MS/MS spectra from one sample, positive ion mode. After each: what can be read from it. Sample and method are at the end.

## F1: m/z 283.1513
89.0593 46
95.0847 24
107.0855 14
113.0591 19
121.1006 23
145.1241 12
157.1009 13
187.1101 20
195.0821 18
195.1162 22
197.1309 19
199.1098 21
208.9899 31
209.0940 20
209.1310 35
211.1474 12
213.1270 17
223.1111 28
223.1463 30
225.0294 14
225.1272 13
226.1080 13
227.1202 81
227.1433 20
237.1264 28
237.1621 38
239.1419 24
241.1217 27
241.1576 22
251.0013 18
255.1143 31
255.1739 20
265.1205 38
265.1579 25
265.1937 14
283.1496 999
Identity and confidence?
Best ion formula, uncertain: C13H24NaO5+. This spectrum alone may not be enough to confirm it. Observed at 17.0 min.

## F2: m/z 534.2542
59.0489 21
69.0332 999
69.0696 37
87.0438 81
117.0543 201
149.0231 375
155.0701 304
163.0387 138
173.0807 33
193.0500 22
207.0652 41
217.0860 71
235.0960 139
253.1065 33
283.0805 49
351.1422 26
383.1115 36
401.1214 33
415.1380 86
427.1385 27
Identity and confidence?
Ion C24H40NO12+, likely [M+NH4]+ of C24H36O12; structure open. Observed at 17.1 min.
Annotated peaks: m/z 69.0332 C4H5O+; m/z 87.0438 C4H7O2+; m/z 117.0543 C5H9O3+; m/z 149.0231 C8H5O3+; m/z 155.0701 C8H11O3+; m/z 163.0387 C9H7O3+; m/z 207.0652 C11H11O4+; m/z 217.0860 C13H13O3+; m/z 235.0960 C13H15O4+; m/z 283.0805 C13H15O7+
Possible structures for C24H36O12 [M+NH4]+ (probability): CC1CC(=O)OC(C)CC(=O)OC(C)CC(=O)OC(C)CC(=O)OC(C)CC(=O)OC(C)CC(=O)O1 41%; none of these 59%

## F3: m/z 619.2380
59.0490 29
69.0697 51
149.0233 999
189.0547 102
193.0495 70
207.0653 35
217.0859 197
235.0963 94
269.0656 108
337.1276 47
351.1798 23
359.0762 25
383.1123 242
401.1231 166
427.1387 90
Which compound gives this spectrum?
Best ion formula, uncertain: C31H39O13+. Observed at 17.1 min.
Annotated peaks: m/z 69.0697 C5H9+; m/z 149.0233 C8H5O3+; m/z 189.0547 C11H9O3+; m/z 193.0495 C10H9O4+; m/z 217.0859 C13H13O3+; m/z 235.0963 C13H15O4+; m/z 269.0656 C12H13O7+; m/z 337.1276 C17H21O7+; m/z 383.1123 C21H19O7+; m/z 401.1231 C21H21O8+; m/z 427.1387 C23H23O8+ (C8H16O5 lost)

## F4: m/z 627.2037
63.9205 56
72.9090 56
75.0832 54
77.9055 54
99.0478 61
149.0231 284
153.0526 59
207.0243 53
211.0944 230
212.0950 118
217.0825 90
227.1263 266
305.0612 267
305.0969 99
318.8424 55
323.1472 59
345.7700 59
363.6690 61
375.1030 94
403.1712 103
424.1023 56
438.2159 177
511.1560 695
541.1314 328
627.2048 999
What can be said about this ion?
Ion C30H36NaO13+, likely [M+Na]+ of C30H36O13; structure open. Likely class: Carboxylic acids and derivatives. Observed at 16.9 min.
Annotated peaks: m/z 149.0231 C8H5O3+; m/z 153.0526 C6H10NaO3+; m/z 211.0944 C9H16NaO4+; m/z 217.0825 C11H14NaO3+; m/z 323.1472 C17H23O6+; m/z 403.1712 C20H28NaO7+; m/z 511.1560 C25H28NaO10+ (C5H8O3 lost); m/z 627.2048 precursor

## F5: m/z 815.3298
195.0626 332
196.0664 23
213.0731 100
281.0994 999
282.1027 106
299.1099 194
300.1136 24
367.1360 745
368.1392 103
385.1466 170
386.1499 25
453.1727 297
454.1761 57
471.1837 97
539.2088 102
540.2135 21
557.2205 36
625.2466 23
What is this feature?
[M+Na]+ of C36H56O19, probably CC(O)CC(=O)OC(C)CC(=O)OC(C)CC(=O)OC(C)CC(=O)OC(C)CC(=O)OC(C)CC(=O)OC(C)CC(=O)OC(C)CC(=O)OC(C)CC(=O)O. Likely class: Carboxylic acids and derivatives. Observed at 17.0 min.
Annotated peaks: m/z 195.0626 C8H12NaO4+; m/z 213.0731 C8H14NaO5+; m/z 281.0994 C12H18NaO6+; m/z 299.1099 C12H20NaO7+; m/z 367.1360 C16H24NaO8+; m/z 385.1466 C16H26NaO9+; m/z 453.1727 C20H30NaO10+; m/z 539.2088 C24H36NaO12+
Possible structures for C36H56O19 [M+Na]+ (probability): CC(O)CC(=O)OC(C)CC(=O)OC(C)CC(=O)OC(C)CC(=O)OC(C)CC(=O)OC(C)CC(=O)OC(C)CC(=O)OC(C)CC(=O)OC(C)CC(=O)O 79%; none of these 21%

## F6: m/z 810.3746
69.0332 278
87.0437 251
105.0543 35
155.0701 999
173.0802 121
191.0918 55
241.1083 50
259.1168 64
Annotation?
[M+NH4]+ of C36H56O19, probably CC(O)CC(=O)OC(C)CC(=O)OC(C)CC(=O)OC(C)CC(=O)OC(C)CC(=O)OC(C)CC(=O)OC(C)CC(=O)OC(C)CC(=O)OC(C)CC(=O)O. Observed at 17.0 min.
Annotated peaks: m/z 69.0332 C4H5O+; m/z 87.0437 C4H7O2+; m/z 155.0701 C8H11O3+; m/z 173.0802 C8H13O4+; m/z 191.0918 C8H15O5+; m/z 259.1168 C12H19O6+
Possible structures for C36H56O19 [M+NH4]+ (probability): CC(O)CC(=O)OC(C)CC(=O)OC(C)CC(=O)OC(C)CC(=O)OC(C)CC(=O)OC(C)CC(=O)OC(C)CC(=O)OC(C)CC(=O)OC(C)CC(=O)O 74%; none of these 26%

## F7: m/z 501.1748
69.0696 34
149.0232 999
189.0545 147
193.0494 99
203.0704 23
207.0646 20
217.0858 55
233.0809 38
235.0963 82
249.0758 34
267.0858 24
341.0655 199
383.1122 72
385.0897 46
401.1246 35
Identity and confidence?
Ion C26H29O10+, likely [M+H]+ of C26H28O10; structure open. Observed at 17.1 min.
Annotated peaks: m/z 149.0232 C8H5O3+; m/z 189.0545 C11H9O3+; m/z 193.0494 C10H9O4+; m/z 217.0858 C13H13O3+; m/z 235.0963 C13H15O4+; m/z 341.0655 C18H13O7+ (C8H16O3 lost); m/z 383.1122 C21H19O7+ (C5H10O3 lost)

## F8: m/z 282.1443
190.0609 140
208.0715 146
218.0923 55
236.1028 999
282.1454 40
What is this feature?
Tentatively CCOC(=O)C(=CNc1cc(C)nn1C)C(=O)OCC (C13H19N3O4, [M+H]+). Observed at 17.3 min.
Annotated peaks: m/z 208.0715 C9H10N3O3+ (C4H10O lost); m/z 218.0923 C11H12N3O2+ (C2H8O2 lost); m/z 236.1028 C11H14N3O3+ (C2H6O lost); m/z 282.1454 precursor
Possible structures for C13H19N3O4 [M+H]+ (probability): CCOC(=O)C(=CNc1cc(C)nn1C)C(=O)OCC 52%; CCOC(=O)C(=CNc1ccnn1CC)C(=O)OCC 6%; CCOC(=O)Nc1cc(NC(=O)OCC)c(C)nc1C 5%; none of these 37%

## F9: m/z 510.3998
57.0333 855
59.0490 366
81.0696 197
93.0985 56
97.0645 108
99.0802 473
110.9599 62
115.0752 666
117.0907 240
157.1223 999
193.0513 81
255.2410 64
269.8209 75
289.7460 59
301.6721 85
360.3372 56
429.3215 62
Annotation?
Ion C26H56NO8+, likely [M+NH4]+ of C26H52O8; structure open. Likely class: Organooxygen compounds. Observed at 16.8 min.
Annotated peaks: m/z 57.0333 C3H5O+; m/z 59.0490 C3H7O+; m/z 81.0696 C6H9+; m/z 97.0645 C6H9O+; m/z 99.0802 C6H11O+; m/z 115.0752 C6H11O2+; m/z 117.0907 C6H13O2+; m/z 157.1223 C9H17O2+; m/z 429.3215 C24H45O6+ (C2H11NO2 lost)
Possible structures for C26H52O8 [M+NH4]+ (probability): C=CCOCC(C)OCC(C)OCC(C)OCC(C)OCC(C)OCC(C)OCC(C)OCC (in silico) 8%; C=CCOC(C)COC(C)COC(C)COC(C)COC(C)COC(C)COC(C)COCC (in silico) 4%; none of these 88%

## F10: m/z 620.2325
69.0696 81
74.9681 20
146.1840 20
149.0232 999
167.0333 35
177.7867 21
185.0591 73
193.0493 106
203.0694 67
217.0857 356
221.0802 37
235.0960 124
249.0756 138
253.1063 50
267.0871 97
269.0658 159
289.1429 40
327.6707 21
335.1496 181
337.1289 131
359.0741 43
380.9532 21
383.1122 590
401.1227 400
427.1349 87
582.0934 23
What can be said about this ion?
Ion C30H38NO13+, likely [M+NH4]+ of C30H34O13; structure open. Observed at 17.2 min.
Annotated peaks: m/z 69.0696 C5H9+; m/z 149.0232 C8H5O3+; m/z 185.0591 C12H9O2+; m/z 193.0493 C10H9O4+; m/z 203.0694 C12H11O3+; m/z 217.0857 C13H13O3+; m/z 235.0960 C13H15O4+; m/z 249.0756 C13H13O5+; m/z 253.1063 C13H17O5+; m/z 269.0658 C12H13O7+; m/z 383.1122 C21H19O7+; m/z 401.1227 C21H21O8+

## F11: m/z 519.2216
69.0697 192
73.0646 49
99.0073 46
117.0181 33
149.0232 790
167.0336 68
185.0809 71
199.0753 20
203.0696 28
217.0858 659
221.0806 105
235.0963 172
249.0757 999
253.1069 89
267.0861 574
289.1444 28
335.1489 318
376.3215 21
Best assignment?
Candidate ion formulas, none certain: C27H35O10+ 0.82. If C27H35O10+: main product ions: 335.1489 C18H23O6+, 267.0861 C13H15O6+, 253.1069 C13H17O5+, 249.0757 C13H13O5+, 235.0963 C13H15O4+, 221.0806 C12H13O4+, 217.0858 C13H13O3+, 185.0809 C9H13O4+, 167.0336 C8H7O4+, 149.0232 C8H5O3+, 99.0073 C4H3O3+, 73.0646 C4H9O+, 69.0697 C5H9+. Observed at 17.3 min.

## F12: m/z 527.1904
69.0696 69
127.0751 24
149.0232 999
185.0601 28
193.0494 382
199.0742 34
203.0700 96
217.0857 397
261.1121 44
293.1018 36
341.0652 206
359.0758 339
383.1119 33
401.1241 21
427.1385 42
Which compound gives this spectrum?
Best ion formula, uncertain: C28H31O10+. Observed at 17.2 min.
Annotated peaks: m/z 69.0696 C5H9+; m/z 149.0232 C8H5O3+; m/z 193.0494 C10H9O4+; m/z 203.0700 C12H11O3+; m/z 217.0857 C13H13O3+; m/z 261.1121 C15H17O4+; m/z 341.0652 C18H13O7+ (C10H18O3 lost); m/z 359.0758 C18H15O8+ (C10H16O2 lost); m/z 427.1385 C23H23O8+ (C5H8O2 lost)

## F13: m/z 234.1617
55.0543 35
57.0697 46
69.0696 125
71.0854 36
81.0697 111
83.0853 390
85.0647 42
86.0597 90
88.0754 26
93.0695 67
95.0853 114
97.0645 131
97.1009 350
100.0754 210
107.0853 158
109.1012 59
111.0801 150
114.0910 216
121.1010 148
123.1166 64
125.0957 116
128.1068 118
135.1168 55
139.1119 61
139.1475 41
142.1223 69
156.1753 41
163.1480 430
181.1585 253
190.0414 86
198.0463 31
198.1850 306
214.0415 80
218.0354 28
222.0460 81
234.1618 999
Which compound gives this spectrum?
Best ion formula, uncertain: C12H25ClNO+. Observed at 16.8 min.
Annotated peaks: m/z 55.0543 C4H7+ (C8H18ClNO lost); m/z 57.0697 C4H9+ (C8H16ClNO lost); m/z 69.0696 C5H9+ (C7H16ClNO lost); m/z 71.0854 C5H11+ (C7H14ClNO lost); m/z 81.0697 C6H9+ (C6H16ClNO lost); m/z 83.0853 C6H11+ (C6H14ClNO lost); m/z 85.0647 C5H9O+ (C7H16ClN lost); m/z 86.0597 C4H8NO+ (C8H17Cl lost); m/z 88.0754 C4H10NO+ (C8H15Cl lost); m/z 93.0695 C7H9+ (C5H16ClNO lost); m/z 95.0853 C7H11+ (C5H14ClNO lost); m/z 97.0645 C6H9O+ (C6H16ClN lost); m/z 97.1009 C7H13+ (C5H12ClNO lost); m/z 100.0754 C5H10NO+ (C7H15Cl lost); m/z 107.0853 C8H11+ (C4H14ClNO lost); m/z 109.1012 C8H13+ (C4H12ClNO lost); m/z 111.0801 C7H11O+ (C5H14ClN lost); m/z 114.0910 C6H12NO+ (C6H13Cl lost); m/z 121.1010 C9H13+ (C3H12ClNO lost); m/z 123.1166 C9H15+ (C3H10ClNO lost); m/z 125.0957 C8H13O+ (C4H12ClN lost); m/z 128.1068 C7H14NO+ (C5H11Cl lost); m/z 139.1475 C10H19+ (C2H6ClNO lost); m/z 142.1223 C8H16NO+ (C4H9Cl lost); m/z 156.1753 C10H22N+ (C2H3ClO lost); m/z 198.1850 C12H24NO+ (HCl lost); m/z 234.1618 precursor

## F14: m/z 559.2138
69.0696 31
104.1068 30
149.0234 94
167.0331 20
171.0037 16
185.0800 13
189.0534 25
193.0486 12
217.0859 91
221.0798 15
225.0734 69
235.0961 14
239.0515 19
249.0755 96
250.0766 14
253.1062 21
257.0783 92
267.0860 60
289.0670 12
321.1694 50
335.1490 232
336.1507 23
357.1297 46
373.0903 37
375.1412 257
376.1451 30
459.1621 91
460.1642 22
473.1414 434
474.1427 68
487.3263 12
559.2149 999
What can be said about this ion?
Ion C27H36NaO11+, likely [M+Na]+ of C27H36O11; structure open. Observed at 17.3 min.
Annotated peaks: m/z 69.0696 C5H9+; m/z 149.0234 C8H5O3+; m/z 167.0331 C8H7O4+; m/z 189.0534 C11H9O3+; m/z 217.0859 C13H13O3+; m/z 225.0734 C9H14NaO5+; m/z 239.0515 C9H12NaO6+; m/z 249.0755 C13H13O5+; m/z 253.1062 C13H17O5+; m/z 257.0783 C13H14NaO4+; m/z 267.0860 C13H15O6+; m/z 321.1694 C18H25O5+; m/z 335.1490 C18H23O6+; m/z 357.1297 C18H22NaO6+; m/z 373.0903 C19H17O8+ (C8H19NaO3 lost); m/z 375.1412 C18H24NaO7+ (C9H12O4 lost); m/z 459.1621 C22H28NaO9+ (C5H8O2 lost); m/z 473.1414 C22H26NaO10+ (C5H10O lost); m/z 559.2149 precursor

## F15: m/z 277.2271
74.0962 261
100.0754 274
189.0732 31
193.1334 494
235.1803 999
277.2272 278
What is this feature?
Tentatively 3-[2,6-di(propan-2-yl)phenyl]-1,1-diethylurea, CCN(CC)C(=O)Nc1c(C(C)C)cccc1C(C)C (C17H28N2O, [M+H]+). Likely class: Benzene and substituted derivatives. Observed at 17.0 min.
Annotated peaks: m/z 74.0962 C4H12N+; m/z 100.0754 C5H10NO+ (C12H19N lost); m/z 193.1334 C11H17N2O+ (C6H12 lost); m/z 235.1803 C14H23N2O+ (C3H6 lost); m/z 277.2272 precursor
Possible structures for C17H28N2O [M+H]+ (probability): 3-[2,6-di(propan-2-yl)phenyl]-1,1-diethylurea, CCN(CC)C(=O)Nc1c(C(C)C)cccc1C(C)C 66%; none of these 34%

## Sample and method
Source given for the study: environmental samples
Acquired on: Q Exactive
Preparation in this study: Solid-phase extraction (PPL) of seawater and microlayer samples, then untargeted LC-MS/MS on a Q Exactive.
Setting: seaspray mesocosm
Extract: solid-phase extraction (PPL)
Material: dissolved organic matter
Data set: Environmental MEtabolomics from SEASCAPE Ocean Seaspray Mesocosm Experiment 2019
